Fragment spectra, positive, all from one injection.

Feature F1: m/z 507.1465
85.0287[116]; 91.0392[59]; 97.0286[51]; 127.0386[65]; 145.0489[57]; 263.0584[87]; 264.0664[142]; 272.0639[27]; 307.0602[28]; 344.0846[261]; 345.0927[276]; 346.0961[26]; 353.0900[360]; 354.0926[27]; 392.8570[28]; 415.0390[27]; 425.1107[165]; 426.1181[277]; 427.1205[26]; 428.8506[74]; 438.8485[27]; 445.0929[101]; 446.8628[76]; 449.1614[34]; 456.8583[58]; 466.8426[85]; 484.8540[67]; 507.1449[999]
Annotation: Low-mass fragments fit 97.0286 C5H5O2+, 91.0392 C3H7O3+, 85.0287 C4H5O2+. No confident formula. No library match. RT = 2.8 min

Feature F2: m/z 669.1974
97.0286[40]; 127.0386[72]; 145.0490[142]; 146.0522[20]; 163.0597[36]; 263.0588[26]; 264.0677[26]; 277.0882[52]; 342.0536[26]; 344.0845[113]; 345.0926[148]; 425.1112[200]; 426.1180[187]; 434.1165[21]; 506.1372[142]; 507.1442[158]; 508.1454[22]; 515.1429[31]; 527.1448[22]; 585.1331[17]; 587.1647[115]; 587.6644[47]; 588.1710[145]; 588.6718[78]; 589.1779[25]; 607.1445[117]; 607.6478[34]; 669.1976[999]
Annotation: Low-mass fragments fit 97.0286 C5H5O2+. No confident formula. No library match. RT = 2.8 min

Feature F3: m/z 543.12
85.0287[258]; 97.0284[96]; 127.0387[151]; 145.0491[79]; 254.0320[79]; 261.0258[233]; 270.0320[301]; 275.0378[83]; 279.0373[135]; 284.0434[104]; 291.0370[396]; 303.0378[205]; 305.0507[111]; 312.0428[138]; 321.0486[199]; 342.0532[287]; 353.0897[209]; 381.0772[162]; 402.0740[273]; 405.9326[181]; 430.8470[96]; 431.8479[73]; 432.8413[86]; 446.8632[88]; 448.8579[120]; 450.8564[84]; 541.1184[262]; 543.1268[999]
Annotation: Low-mass fragments fit 85.0287 C4H5O2+. No confident formula. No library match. RT = 2.8 min

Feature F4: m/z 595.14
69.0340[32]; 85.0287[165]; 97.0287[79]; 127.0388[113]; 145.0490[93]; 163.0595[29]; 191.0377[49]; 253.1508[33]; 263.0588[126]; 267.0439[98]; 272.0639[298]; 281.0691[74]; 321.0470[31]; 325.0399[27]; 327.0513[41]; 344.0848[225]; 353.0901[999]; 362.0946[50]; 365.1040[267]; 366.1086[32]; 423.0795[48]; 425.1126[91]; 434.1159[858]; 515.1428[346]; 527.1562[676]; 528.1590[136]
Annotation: Low-mass fragments fit 97.0287 C5H5O2+, 85.0287 C4H5O2+. No confident formula. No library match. RT = 2.8 min

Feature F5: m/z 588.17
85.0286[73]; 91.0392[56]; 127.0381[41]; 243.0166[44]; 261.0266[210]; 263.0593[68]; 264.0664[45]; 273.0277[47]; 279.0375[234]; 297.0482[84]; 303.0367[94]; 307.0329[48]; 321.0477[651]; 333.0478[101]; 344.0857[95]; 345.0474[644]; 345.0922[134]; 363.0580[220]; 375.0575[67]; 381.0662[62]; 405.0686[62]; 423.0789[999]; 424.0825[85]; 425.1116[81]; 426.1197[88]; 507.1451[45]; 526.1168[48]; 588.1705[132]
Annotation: Low-mass fragments fit 91.0392 C3H7O3+, 85.0286 C4H5O2+. No confident formula. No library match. RT = 2.8 min

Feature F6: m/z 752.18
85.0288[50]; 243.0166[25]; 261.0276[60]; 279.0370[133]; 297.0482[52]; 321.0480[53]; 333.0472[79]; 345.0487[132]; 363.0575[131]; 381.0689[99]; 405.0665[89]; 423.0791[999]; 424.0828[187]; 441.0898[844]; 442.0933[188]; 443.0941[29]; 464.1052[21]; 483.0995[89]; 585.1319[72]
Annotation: Low-mass fragments fit 85.0288 C4H5O2+. No confident formula. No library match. RT = 2.8 min

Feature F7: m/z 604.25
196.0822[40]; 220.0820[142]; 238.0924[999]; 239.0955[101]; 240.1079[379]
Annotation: No confident formula. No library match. RT = 3.0 min

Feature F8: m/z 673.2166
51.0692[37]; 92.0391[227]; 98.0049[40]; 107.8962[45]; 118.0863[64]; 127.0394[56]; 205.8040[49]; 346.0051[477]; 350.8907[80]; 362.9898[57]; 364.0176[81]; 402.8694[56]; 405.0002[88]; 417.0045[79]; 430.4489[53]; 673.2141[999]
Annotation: Low-mass fragments fit 127.0394 C6H7O3+, 118.0863 C5H12NO2+. No confident formula. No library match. RT = 2.9 min

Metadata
Organism: Nostoc punctiforme
Instrument: Q Exactive
Preparation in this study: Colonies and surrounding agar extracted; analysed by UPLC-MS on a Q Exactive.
Strain: ATCC 29133 (PCC 73102)
Genotype: wild type
Extract: colony and surrounding agar
Dataset: Nostoc punctiforme ATCC 29133
